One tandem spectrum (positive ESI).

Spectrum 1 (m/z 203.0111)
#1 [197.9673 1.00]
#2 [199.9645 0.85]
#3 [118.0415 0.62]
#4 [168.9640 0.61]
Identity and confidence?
Likely inorganic or metal-containing ion. Retention time: 2.5 min.

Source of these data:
Source: Iotrochota (sponge)
Preparation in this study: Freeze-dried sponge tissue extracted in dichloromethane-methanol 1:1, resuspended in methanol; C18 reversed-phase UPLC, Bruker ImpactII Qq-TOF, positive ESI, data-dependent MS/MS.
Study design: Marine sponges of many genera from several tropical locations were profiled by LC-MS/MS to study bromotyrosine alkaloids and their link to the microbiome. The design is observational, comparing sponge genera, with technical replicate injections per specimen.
Setting: Solomon Islands
Material: frozen sponge tissue
Extract: dichloromethane-methanol (1:1)
Method: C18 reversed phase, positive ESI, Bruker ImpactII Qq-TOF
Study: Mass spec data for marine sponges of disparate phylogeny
Keywords: Marine sponge, Natural products
Accession: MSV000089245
